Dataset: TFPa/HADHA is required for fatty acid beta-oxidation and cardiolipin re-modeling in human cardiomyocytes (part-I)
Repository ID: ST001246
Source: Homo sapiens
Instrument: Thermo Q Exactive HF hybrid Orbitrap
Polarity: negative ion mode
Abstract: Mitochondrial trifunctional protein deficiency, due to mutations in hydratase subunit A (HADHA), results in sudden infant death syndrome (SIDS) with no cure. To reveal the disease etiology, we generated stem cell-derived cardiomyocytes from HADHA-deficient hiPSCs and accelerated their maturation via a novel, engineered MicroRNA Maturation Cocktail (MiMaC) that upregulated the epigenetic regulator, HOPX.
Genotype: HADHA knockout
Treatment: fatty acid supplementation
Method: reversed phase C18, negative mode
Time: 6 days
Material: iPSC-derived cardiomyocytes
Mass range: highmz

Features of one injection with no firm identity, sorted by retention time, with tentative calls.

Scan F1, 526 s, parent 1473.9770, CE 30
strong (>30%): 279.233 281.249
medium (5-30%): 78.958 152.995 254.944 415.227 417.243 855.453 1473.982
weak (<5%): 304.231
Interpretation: Best ion formula, uncertain: C83H143O17P2-.
Assigned peaks: 1473.982 precursor | 417.243 C28H33O3- | 279.233 C18H31O2-

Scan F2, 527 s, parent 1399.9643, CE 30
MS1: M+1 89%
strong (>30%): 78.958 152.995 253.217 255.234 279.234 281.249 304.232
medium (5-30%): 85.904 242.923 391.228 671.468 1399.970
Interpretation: Best ion formula, uncertain: C77H141O17P2-.
Assigned peaks: 1399.970 precursor | 391.228 C26H31O3- | 279.234 C18H31O2- | 255.234 C16H31O2- | 253.217 C16H29O2- | 152.995 C3H6O5P-

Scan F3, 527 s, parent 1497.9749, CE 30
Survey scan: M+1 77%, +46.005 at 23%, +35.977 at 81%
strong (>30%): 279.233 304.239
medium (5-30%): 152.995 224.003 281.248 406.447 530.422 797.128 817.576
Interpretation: Tentatively the lipid CL 74:8 (C83H146O17P2, [M+Na-2H]-). This ion alone may not settle the call.
Assigned peaks: 279.233 C18H31O2-

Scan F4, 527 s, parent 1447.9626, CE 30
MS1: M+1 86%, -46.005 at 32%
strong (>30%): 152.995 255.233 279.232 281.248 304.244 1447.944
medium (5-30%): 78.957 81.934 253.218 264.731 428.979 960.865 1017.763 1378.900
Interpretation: Best ion formula, uncertain: C79H142NaO17P2-. This ion alone may not settle the call.
Assigned peaks: 279.232 C18H31O2- | 255.233 C16H31O2- | 253.218 C16H29O2-

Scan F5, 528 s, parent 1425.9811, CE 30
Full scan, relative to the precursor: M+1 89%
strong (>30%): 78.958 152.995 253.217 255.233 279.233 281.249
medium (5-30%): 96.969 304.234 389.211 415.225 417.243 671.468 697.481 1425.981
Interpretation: Best ion formula, uncertain: C79H143O17P2-.
Assigned peaks: 1425.981 precursor | 415.225 C21H36O6P- | 279.233 C18H31O2- | 255.233 C16H31O2- | 253.217 C16H29O2- | 152.995 C3H6O5P-

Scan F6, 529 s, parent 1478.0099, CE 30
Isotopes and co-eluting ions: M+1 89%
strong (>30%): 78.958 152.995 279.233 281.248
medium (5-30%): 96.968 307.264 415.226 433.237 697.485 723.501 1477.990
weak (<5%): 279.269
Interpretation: Tentatively the lipid CL 74:8 (C83H146O17P2, [M-H]-). The selected precursor is its M+2 isotope peak.

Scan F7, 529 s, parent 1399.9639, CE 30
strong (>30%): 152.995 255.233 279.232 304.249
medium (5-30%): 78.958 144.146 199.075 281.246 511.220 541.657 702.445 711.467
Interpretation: Best ion formula, uncertain: C77H141O17P2-. This scan alone may not settle the call.
Assigned peaks: 279.232 C18H31O2- | 255.233 C16H31O2- | 199.075 C6H16O5P- | 152.995 C3H6O5P-

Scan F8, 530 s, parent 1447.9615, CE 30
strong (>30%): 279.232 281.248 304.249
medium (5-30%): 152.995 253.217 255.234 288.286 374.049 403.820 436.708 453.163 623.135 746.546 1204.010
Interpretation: Best ion formula, uncertain: C79H142NaO17P2-. This ion alone may not settle the call.
Assigned peaks: 279.232 C18H31O2- | 255.234 C16H31O2- | 253.217 C16H29O2-

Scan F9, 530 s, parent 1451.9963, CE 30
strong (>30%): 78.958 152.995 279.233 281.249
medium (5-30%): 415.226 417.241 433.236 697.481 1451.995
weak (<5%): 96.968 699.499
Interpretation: Best ion formula, uncertain: C81H145O17P2-.
Assigned peaks: 1451.995 precursor | 433.236 C21H38O7P- | 417.241 C21H38O6P- | 415.226 C21H36O6P- | 279.233 C18H31O2-

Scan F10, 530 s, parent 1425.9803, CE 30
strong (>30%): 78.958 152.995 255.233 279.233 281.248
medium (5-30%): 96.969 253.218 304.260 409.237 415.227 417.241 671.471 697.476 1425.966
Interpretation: Best ion formula, uncertain: C79H143O17P2-. Likely class: Glycerophospholipids.
Assigned peaks: 1425.966 precursor | 279.233 C18H31O2- | 255.233 C16H31O2- | 253.218 C16H29O2- | 152.995 C3H6O5P- | 96.969 H2O4P-

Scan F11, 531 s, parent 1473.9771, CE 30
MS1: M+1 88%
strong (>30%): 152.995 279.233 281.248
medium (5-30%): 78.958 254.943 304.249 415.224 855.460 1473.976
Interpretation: Best ion formula, uncertain: C83H143O17P2-.
Assigned peaks: 1473.976 precursor | 415.224 C21H36O6P- | 279.233 C18H31O2-

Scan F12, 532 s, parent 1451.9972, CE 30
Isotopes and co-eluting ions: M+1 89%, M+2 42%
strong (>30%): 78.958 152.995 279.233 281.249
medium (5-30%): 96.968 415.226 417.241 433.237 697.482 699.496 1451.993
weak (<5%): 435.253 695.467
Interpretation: Best ion formula, uncertain: C81H145O17P2-.
Assigned peaks: 1451.993 precursor | 279.233 C18H31O2- | 152.995 C3H6O5P-

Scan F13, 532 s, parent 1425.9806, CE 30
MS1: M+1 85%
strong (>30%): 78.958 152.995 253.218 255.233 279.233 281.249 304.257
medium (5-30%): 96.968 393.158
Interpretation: Best ion formula, uncertain: C79H143O17P2-. Likely class: Glycerophospholipids.
Assigned peaks: 393.158 C17H31O6P2- | 279.233 C18H31O2- | 255.233 C16H31O2- | 253.218 C16H29O2- | 152.995 C3H6O5P-

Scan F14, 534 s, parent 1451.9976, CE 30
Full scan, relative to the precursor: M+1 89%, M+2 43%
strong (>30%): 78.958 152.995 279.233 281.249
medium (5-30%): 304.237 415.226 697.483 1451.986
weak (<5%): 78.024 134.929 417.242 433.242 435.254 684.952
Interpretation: Best ion formula, uncertain: C81H145O17P2-.
Assigned peaks: 1451.986 precursor | 279.233 C18H31O2- | 152.995 C3H6O5P-

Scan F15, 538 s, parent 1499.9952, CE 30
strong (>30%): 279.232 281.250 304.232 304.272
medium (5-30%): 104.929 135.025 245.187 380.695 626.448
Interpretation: Best ion formula, uncertain: C85H145O17P2-.
Assigned peaks: 279.232 C18H31O2-

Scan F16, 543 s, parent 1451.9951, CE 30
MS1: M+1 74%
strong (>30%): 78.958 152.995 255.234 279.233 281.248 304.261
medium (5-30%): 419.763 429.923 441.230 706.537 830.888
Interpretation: Tentatively the lipid CL 72:7 (C81H144O17P2, [M-H]-). The selected precursor is its M+2 isotope peak.

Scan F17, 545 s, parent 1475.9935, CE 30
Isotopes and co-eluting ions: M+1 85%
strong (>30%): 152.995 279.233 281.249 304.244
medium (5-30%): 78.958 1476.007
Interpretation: Likely formula C81H148O17P2 ([M+Na-2H]-, ion C81H146NaO17P2-). This ion alone may not settle the call.
Assigned peaks: 1476.007 precursor | 279.233 C18H31O2-

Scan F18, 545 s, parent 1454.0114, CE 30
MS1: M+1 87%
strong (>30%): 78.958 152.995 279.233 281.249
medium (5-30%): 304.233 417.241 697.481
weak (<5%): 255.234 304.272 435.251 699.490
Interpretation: Likely formula C81H148O17P2 ([M-H]-, ion C81H147O17P2-).
Assigned peaks: 417.241 C21H38O6P- | 279.233 C18H31O2-

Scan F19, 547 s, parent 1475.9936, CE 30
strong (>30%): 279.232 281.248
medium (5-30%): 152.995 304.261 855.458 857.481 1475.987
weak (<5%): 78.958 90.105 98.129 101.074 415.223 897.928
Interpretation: Likely formula C81H148O17P2 ([M+Na-2H]-, ion C81H146NaO17P2-). This ion alone may not settle the call.
Assigned peaks: 1475.987 precursor | 415.223 C19H37NaO6P- | 279.232 C18H31O2- | 78.958 O3P-

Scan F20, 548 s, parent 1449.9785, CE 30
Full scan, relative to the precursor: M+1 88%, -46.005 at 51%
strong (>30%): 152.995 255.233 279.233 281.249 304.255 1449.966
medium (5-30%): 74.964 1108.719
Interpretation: Best ion formula, uncertain: C81H143O17P2-. This scan alone may not settle the call.
Assigned peaks: 1449.966 precursor | 279.233 C18H31O2- | 255.233 C16H31O2- | 152.995 C3H6O5P-

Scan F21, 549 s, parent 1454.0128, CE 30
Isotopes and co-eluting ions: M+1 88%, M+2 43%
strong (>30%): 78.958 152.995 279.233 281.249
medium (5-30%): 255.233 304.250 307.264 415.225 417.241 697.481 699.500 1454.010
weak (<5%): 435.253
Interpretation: Likely formula C81H148O17P2 ([M-H]-, ion C81H147O17P2-). Likely class: Glycerophospholipids. This scan alone may not settle the call.
Assigned peaks: 1454.010 precursor | 417.241 C21H38O6P- | 415.225 C21H36O6P- | 307.264 C20H35O2- | 279.233 C18H31O2- | 255.233 C16H31O2- | 152.995 C3H6O5P-

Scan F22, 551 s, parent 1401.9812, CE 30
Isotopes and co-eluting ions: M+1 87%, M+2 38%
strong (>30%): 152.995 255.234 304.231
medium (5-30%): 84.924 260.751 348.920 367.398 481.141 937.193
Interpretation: Best ion formula, uncertain: C77H143O17P2-.
Assigned peaks: 348.920 C2H7O16P2- | 255.234 C16H31O2- | 152.995 C3H6O5P-

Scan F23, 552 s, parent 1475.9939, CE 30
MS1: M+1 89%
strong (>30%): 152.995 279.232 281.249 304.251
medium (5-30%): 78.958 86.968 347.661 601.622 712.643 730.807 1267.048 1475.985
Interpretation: Best ion formula, uncertain: C83H145O17P2-.
Assigned peaks: 1475.985 precursor | 1267.048 C79H143O9P-• | 279.232 C18H31O2- | 152.995 C3H6O5P- | 78.958 O3P-

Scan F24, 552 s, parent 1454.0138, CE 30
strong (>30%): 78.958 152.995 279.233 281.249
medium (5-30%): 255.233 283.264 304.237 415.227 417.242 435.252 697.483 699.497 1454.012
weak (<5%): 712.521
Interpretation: Likely formula C81H148O17P2 ([M-H]-, ion C81H147O17P2-). Likely class: Glycerophospholipids. This scan alone may not settle the call.
Assigned peaks: 1454.012 precursor | 283.264 C18H35O2- | 279.233 C18H31O2- | 255.233 C16H31O2- | 152.995 C3H6O5P-

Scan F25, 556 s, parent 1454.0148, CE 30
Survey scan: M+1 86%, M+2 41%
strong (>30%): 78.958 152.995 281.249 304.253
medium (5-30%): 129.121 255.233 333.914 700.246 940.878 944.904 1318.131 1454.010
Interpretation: Likely formula C81H148O17P2 ([M-H]-, ion C81H147O17P2-). This scan alone may not settle the call.
Assigned peaks: 1454.010 precursor | 940.878 C62H117O3P-• | 333.914 C5H4O13P2-• | 255.233 C16H31O2-

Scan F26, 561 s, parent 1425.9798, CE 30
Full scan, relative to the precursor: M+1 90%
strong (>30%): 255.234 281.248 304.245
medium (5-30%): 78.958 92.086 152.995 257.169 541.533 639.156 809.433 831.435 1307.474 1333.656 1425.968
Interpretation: Probably CL 70:5, C79H144O17P2, as [M-H]-.
Assigned peaks: 1425.968 precursor | 255.234 C16H31O2- | 152.995 C3H6O5P- | 78.958 O3P-

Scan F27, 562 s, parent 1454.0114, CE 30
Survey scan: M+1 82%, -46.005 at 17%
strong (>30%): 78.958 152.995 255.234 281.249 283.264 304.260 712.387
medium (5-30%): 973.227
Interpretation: Best ion formula, uncertain: C81H147O17P2-. This scan alone may not settle the call.
Assigned peaks: 283.264 C18H35O2- | 255.234 C16H31O2- | 152.995 C3H6O5P-

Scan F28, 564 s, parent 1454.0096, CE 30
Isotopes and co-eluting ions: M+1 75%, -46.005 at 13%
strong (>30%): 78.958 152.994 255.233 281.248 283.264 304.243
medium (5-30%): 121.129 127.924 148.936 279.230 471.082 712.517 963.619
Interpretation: Best ion formula, uncertain: C81H147O17P2-. This scan alone may not settle the call.

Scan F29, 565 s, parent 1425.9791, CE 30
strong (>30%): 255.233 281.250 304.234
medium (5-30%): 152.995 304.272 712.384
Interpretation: Best ion formula, uncertain: C79H143O17P2-. This scan alone may not settle the call.
Assigned peaks: 255.233 C16H31O2- | 152.995 C3H6O5P-

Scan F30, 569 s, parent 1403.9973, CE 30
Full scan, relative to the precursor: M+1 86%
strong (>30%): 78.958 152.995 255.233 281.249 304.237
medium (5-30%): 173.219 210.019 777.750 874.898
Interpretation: Best ion formula, uncertain: C77H145O17P2-.
Assigned peaks: 255.233 C16H31O2- | 152.995 C3H6O5P-
